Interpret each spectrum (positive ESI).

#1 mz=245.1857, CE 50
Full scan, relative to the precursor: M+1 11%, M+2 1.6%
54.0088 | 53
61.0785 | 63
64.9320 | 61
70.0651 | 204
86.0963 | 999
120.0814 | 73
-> Tentatively H-Leu-Ile-OH, CCC(C)C(NC(=O)C(N)CC(C)C)C(=O)O or a related isomer (C12H24N2O3, [M+H]+). Likely class: Carboxylic acids and derivatives. Confidence 0.56. RT 1183 s.
Peak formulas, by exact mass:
120.0814 C8H10N+
86.0963 C5H12N+
70.0651 C4H8N+

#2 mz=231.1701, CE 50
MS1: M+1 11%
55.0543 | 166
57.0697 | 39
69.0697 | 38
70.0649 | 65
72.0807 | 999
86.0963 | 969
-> Tentatively ValylIsoleucine, CCC(C)C(NC(=O)C(N)C(C)C)C(=O)O or a related isomer (C11H22N2O3, [M+H]+). Likely class: Carboxylic acids and derivatives. Confidence 0.55. RT 1184 s.
Peak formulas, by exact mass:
86.0963 C5H12N+
72.0807 C4H10N+
70.0649 C4H8N+
55.0543 C4H7+

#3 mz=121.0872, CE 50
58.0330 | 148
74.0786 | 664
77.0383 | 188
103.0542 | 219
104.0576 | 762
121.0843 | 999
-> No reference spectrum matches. No formula scored well. Fragments with one fitting formula: 77.0383 C6H5+. The spectrum may be mixed. RT 1185 s.

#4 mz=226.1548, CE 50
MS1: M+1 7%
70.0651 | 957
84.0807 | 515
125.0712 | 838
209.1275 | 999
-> Likely formula C11H19N3O2 ([M+H]+, ion C11H20N3O2+). Likely class: Carboxylic acids and derivatives. Confidence 0.82. RT 1185 s.
Peak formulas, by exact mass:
209.1275 C11H17N2O2+ (NH3 lost)
125.0712 C6H9N2O+
84.0807 C5H10N+
70.0651 C4H8N+
Structure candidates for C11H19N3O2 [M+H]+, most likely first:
NCCCCC1NC(=O)C2CCCN2C1=O 30%
none of these 70%

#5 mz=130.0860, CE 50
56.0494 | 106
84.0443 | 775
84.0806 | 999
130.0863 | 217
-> Tentatively Pipecolic acid, O=C(O)C1CCCCN1 (C6H11NO2, [M+H]+). Likely class: Carboxylic acids and derivatives. Confidence 0.70. The spectrum may be mixed. RT 1180 s.
Peak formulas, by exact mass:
130.0863 C6H12NO2+ precursor
84.0806 C5H10N+ (CH2O2 lost)
84.0443 C4H6NO+ (C2H6O lost)
56.0494 C3H6N+ (C3H6O2 lost)
Structure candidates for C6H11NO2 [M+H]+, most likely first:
Pipecolic acid, O=C(O)C1CCCCN1 70%
none of these 30%

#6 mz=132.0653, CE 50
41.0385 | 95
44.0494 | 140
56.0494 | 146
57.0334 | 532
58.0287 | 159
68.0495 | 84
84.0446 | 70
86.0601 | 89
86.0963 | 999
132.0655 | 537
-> Ion formula C5H10NO3+; adduct and structure open. The spectrum may be mixed. RT 1181 s.

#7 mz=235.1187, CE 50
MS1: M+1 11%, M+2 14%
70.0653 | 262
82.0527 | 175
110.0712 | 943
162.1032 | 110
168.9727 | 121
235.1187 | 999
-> [M+H]+ of C11H14N4O2, probably Cyclo(his-pro), O=C1C(Cc2cnc[nH]2)N=C(O)C2CCCN12. Likely class: Carboxylic acids and derivatives. Confidence 0.85. RT 1181 s.
Peak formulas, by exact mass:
235.1187 C11H15N4O2+ precursor
162.1032 C9H12N3+ (C2H3NO2 lost)
110.0712 C5H8N3+ histidine immonium
70.0653 C4H8N+ pyrrolinium (proline/pyrrolidine immonium)
Structure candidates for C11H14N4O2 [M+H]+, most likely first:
Cyclo(his-pro), O=C1C(Cc2cnc[nH]2)N=C(O)C2CCCN12 85%
none of these 15%

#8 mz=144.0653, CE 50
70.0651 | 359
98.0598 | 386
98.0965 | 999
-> Likely formula C6H9NO3 ([M+H]+, ion C6H10NO3+). Some main peaks are unassigned, so the spectrum may be mixed. The spectrum may be mixed. RT 1187 s.

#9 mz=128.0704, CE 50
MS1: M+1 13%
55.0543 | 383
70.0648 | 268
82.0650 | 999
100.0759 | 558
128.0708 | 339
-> Likely formula C6H9NO2 ([M+H]+, ion C6H10NO2+). Confidence 0.84. RT 1186 s.
Peak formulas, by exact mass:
128.0708 C6H10NO2+ precursor
100.0759 C5H10NO+ (CO lost)
82.0650 C5H8N+ (CH2O2 lost)
70.0648 C4H8N+ (C2H2O2 lost)
55.0543 C4H7+ (C2H3NO2 lost)

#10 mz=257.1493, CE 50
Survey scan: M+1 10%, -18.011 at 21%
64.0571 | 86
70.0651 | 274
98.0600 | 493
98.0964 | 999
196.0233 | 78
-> Likely formula C12H20N2O4 ([M+H]+, ion C12H21N2O4+). Likely class: Carboxylic acids and derivatives. Confidence 0.74. RT 1186 s.
Peak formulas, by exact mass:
98.0964 C6H12N+
98.0600 C5H8NO+
70.0651 C4H8N+
Structure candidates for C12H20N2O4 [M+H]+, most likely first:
CCC(C)C(NC(=O)CN1CCCC1=O)C(=O)O 10%
CC(C)CC(NC(=O)C1CCCN1C=O)C(=O)O (in silico) 6%
CCC(C)C(NC(=O)C1CCCN1C=O)C(=O)O (in silico) 5%
CC(C)CC(NC(=O)CN1CCCC1=O)C(=O)O 3%
none of these 76%

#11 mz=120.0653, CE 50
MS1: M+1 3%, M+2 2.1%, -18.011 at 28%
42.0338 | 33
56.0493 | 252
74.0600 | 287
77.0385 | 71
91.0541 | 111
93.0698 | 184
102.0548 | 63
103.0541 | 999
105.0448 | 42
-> Ion formula C4H10NO3+; adduct and structure open. RT 1182 s.

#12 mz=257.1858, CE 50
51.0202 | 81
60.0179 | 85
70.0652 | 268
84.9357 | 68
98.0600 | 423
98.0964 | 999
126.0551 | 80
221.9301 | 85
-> Best ion formula, uncertain: C13H25N2O3+. Confidence 0.83. The spectrum may be mixed. RT 1183 s.
Peak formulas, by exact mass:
126.0551 C6H8NO2+
98.0964 C6H12N+
98.0600 C5H8NO+
70.0652 C4H8N+

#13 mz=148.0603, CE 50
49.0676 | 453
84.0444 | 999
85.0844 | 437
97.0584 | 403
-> Likely formula C5H9NO4 ([M+H]+, ion C5H10NO4+). Some main peaks are unassigned, so the spectrum may be mixed. The spectrum may be mixed. RT 1180 s.

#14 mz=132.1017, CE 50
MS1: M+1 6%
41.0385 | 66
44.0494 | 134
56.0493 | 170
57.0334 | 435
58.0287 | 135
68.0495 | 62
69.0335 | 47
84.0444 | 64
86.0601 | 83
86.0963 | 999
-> [M+H]+ of C6H13NO2; probably Leucine, CC(C)CC(N)C(=O)O or a near isomer. Likely class: Carboxylic acids and derivatives. Confidence 0.83. RT 1185 s.
Peak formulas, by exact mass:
86.0963 C5H12N+ (CH2O2 lost)
86.0601 C4H8NO+ (C2H6O lost)
84.0444 C4H6NO+ (C2H8O lost)
69.0335 C4H5O+ (C2H9NO lost)
68.0495 C4H6N+ (C2H8O2 lost)
58.0287 C2H4NO+ (C4H10O lost)
57.0334 C3H5O+ (C3H9NO lost)
56.0493 C3H6N+ (C3H8O2 lost)
44.0494 C2H6N+ (C4H8O2 lost)
41.0385 C3H5+ (C3H9NO2 lost)
Structure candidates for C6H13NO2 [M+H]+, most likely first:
Leucine, CC(C)CC(N)C(=O)O 83%
none of these 17%

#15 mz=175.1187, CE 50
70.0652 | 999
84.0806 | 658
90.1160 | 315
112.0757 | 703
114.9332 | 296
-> Tentatively Arginine, NC(N)=NCCCC(N)C(=O)O or a related isomer (C6H14N4O2, [M+H]+). Confidence 0.52. The spectrum may be mixed. RT 1182 s.
Peak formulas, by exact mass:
84.0806 C5H10N+ (CH5N3O2 lost)
70.0652 C4H8N+
Structure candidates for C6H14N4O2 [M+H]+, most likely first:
Arginine, NC(N)=NCCCC(N)C(=O)O 43%
none of these 57%

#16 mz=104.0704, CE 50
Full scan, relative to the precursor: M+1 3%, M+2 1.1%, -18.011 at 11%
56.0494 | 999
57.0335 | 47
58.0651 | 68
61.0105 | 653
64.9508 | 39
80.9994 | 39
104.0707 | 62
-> Likely formula C4H9NO2 ([M+H]+, ion C4H10NO2+). Confidence 0.86. RT 1186 s.
Peak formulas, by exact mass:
104.0707 C4H10NO2+ precursor
58.0651 C3H8N+ (CH2O2 lost)
57.0335 C3H5O+ (CH5NO lost)
56.0494 C3H6N+ (CH4O2 lost)
Structure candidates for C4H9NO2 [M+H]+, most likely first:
(3-aminooxetan-3-yl)methanol, NC1(CO)COC1 11%
none of these 89%

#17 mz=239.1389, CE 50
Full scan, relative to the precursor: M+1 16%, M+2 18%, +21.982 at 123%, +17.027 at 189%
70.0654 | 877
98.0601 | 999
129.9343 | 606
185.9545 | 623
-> Best ion formula, uncertain: C12H19N2O3+. Confidence 0.71. RT 1183 s.
Peak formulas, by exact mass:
98.0601 C5H8NO+
70.0654 C4H8N+

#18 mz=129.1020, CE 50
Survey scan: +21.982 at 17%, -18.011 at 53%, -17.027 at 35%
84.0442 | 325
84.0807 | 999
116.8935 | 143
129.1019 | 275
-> Likely formula C6H12N2O ([M+H]+, ion C6H13N2O+). Likely class: Carboxylic acids and derivatives. Confidence 0.86. RT 1179 s.
Peak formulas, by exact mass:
129.1019 C6H13N2O+ precursor
84.0807 C5H10N+ (CH3NO lost)
84.0442 C4H6NO+ (C2H7N lost)
Structure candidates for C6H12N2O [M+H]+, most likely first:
NC1CCCCNC1=O 18%
none of these 82%

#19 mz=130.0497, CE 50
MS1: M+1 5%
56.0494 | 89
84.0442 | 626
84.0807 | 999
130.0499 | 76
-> Ion formula C5H8NO3+; adduct and structure open. Some main peaks are unassigned, so the spectrum may be mixed. RT 1181 s.

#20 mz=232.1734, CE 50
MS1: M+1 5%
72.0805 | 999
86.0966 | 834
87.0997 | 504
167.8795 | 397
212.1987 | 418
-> Tentatively ValylIsoleucine, CCC(C)C(NC(=O)C(N)C(C)C)C(=O)O or a related isomer (C11H22N2O3, [M+H]+). Likely class: Carboxylic acids and derivatives. What was isolated is the M+1 isotope of that ion. Confidence 0.51. RT 1182 s.

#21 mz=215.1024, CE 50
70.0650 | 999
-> Likely formula C9H14N2O4 ([M+H]+, ion C9H15N2O4+). Likely class: Carboxylic acids and derivatives. Confidence 0.88. The spectrum may be mixed. RT 1182 s.
Peak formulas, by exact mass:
70.0650 C4H8N+

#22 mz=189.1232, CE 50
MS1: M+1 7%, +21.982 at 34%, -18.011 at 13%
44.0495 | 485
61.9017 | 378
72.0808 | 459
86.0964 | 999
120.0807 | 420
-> Likely formula C8H16N2O3 ([M+H]+, ion C8H17N2O3+). Likely class: Carboxylic acids and derivatives. Confidence 0.88. RT 1184 s.
Peak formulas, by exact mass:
86.0964 C5H12N+
72.0808 C4H10N+
44.0495 C2H6N+
Structure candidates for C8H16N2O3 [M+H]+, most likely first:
Gly-Ile, CCC(C)C(NC(=O)CN)C(=O)O 15%
none of these 85%

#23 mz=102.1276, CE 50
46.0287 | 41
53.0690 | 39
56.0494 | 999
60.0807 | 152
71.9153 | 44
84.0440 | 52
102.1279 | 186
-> Likely formula C6H15N ([M+H]+, ion C6H16N+). The spectrum may be mixed. RT 1184 s.

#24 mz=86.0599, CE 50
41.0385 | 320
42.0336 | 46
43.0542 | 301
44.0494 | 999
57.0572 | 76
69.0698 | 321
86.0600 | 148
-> Likely formula C4H7NO ([M+H]+, ion C4H8NO+). Confidence 0.89. The spectrum may be mixed. RT 1181 s.
Peak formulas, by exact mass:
86.0600 C4H8NO+ precursor
44.0494 C2H6N+ (C2H2O lost)
43.0542 C3H7+ (HNCO lost)
42.0336 C2H4N+ (C2H4O lost)
41.0385 C3H5+ (CH3NO lost)
Structure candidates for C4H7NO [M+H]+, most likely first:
pyrrolidin-3-one, O=C1CCNC1 10%
2-methylazetidin-3-one, CC1NCC1=O 3%
none of these 87%

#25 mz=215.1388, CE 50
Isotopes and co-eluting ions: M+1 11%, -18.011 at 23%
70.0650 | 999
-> [M+H]+ of C10H18N2O3; probably H-Pro-Val-OH, CC(C)C(NC(=O)C1CCCN1)C(=O)O or a near isomer. Likely class: Carboxylic acids and derivatives. Confidence 0.77. RT 1185 s.
Peak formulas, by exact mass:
70.0650 C4H8N+
Structure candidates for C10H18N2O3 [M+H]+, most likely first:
H-Pro-Val-OH, CC(C)C(NC(=O)C1CCCN1)C(=O)O 77%
none of these 23%

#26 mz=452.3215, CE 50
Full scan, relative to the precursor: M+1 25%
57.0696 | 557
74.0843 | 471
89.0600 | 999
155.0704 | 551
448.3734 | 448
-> Tentatively Bis[2-(2-butoxyethoxy)ethyl] hexandioate, CCCCOCCOCCOC(=O)CCCCC(=O)OCCOCCOCCCC or a related isomer (C22H42O8, [M+NH4]+). Confidence 0.56. RT 1180 s.
Peak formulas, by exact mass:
155.0704 C8H11O3+
89.0600 C4H9O2+
57.0696 C4H9+
Structure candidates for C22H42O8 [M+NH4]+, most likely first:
Bis[2-(2-butoxyethoxy)ethyl] hexandioate, CCCCOCCOCCOC(=O)CCCCC(=O)OCCOCCOCCCC 42%
none of these 58%

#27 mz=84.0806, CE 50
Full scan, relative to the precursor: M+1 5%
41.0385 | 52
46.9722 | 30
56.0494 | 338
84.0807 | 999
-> Likely formula C5H9N ([M+H]+, ion C5H10N+). Confidence 0.84. RT 1185 s.
Peak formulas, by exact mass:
84.0807 C5H10N+ precursor
56.0494 C3H6N+ (C2H4 lost)
41.0385 C3H5+ (C2H5N lost)
Structure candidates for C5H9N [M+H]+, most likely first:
2-Methylbutyronitrile, CCC(C)C#N 7%
1-methyl-1-azaspiro[2.2]pentane, CN1CC12CC2 3%
none of these 90%

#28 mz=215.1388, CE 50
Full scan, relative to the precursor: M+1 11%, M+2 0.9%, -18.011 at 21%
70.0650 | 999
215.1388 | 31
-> Likely formula C10H18N2O3 ([M+H]+, ion C10H19N2O3+). Likely class: Carboxylic acids and derivatives. Confidence 0.82. RT 1180 s.
Peak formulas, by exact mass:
215.1388 C10H19N2O3+ precursor
70.0650 C4H8N+
Structure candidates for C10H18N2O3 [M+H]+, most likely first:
H-Pro-Val-OH, CC(C)C(NC(=O)C1CCCN1)C(=O)O 23%
Valylproline, CC(C)C(N)C(=O)N1CCCC1C(=O)O 3%
none of these 74%

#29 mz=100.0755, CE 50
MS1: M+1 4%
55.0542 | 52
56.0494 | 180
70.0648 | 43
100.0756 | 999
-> Likely formula C5H9NO ([M+H]+, ion C5H10NO+). Confidence 0.71. RT 1182 s.
Peak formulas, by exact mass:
100.0756 C5H10NO+ precursor
70.0648 C4H8N+ (CH2O lost)
56.0494 C3H6N+ (C2H4O lost)
55.0542 C4H7+ (CH3NO lost)

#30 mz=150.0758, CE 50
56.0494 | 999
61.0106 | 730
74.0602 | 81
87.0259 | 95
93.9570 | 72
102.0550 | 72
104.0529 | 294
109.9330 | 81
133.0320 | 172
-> Likely formula C5H11NO4 ([M+H]+, ion C5H12NO4+). Some main peaks are unassigned, so the spectrum may be mixed. The spectrum may be mixed. RT 1181 s.

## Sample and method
Species: Escherichia coli
Instrument: Thermo Orbitrap Exploris 240
Strain: clinical isolate
Dose: 4x MIC
Time: 0 h
Material: culture supernatant
Title: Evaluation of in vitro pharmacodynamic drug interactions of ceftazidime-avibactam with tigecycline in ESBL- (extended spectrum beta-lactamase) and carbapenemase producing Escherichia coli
